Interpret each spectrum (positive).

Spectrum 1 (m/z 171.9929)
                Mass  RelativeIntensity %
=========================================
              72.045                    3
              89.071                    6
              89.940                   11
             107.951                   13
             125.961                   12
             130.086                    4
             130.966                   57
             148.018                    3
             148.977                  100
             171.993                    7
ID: Reads as inorganic or metal-containing ion. It comes off at 98 s.

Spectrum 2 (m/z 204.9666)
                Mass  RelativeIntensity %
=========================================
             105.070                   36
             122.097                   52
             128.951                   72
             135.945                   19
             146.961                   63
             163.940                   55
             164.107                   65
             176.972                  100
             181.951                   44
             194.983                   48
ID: Likely iron adduct ion: FeC4H7NO5+. It comes off at 98 s.

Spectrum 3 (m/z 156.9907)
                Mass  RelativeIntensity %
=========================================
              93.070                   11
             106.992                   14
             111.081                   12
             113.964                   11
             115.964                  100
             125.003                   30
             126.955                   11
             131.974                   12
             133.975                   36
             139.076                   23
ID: No confident formula. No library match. It comes off at 100 s.

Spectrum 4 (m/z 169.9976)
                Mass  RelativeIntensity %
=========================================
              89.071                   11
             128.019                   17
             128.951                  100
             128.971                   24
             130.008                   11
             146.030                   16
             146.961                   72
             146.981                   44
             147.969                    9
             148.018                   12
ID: No confident formula. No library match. It comes off at 97 s.

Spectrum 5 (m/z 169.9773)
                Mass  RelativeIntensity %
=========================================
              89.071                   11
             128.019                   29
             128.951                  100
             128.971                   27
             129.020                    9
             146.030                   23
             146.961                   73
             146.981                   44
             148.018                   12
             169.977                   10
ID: Likely iron adduct ion: FeC4H6N2O2+. It comes off at 99 s.

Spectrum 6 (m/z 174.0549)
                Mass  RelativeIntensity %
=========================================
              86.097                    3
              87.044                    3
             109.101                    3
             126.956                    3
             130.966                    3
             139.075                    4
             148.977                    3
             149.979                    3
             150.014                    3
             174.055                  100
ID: Best ion formula, uncertain: C10H8NO2+. It comes off at 99 s.

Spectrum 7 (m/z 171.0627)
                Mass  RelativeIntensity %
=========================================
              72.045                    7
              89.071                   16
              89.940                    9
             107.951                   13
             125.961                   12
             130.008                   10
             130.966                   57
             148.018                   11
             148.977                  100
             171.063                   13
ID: Best ion formula, uncertain: C6H12NaO4+. The call may need more than this one scan. Some main peaks are unassigned, so the spectrum may be mixed. It comes off at 96 s.

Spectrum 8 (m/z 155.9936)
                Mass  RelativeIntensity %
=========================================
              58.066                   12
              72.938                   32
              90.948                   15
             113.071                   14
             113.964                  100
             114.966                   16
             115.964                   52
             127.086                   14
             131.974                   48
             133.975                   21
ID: No confident formula. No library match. It comes off at 97 s.

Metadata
Listed for the study as a whole: Maribacter ulvicola strain DSM 15366, Algoriphagus sp. PR1, Zobellia uliginosa, Labrenzia sp. 011
Extract: SPE with methanol steps (20, 50, 100%)
Medium: marine broth
Title: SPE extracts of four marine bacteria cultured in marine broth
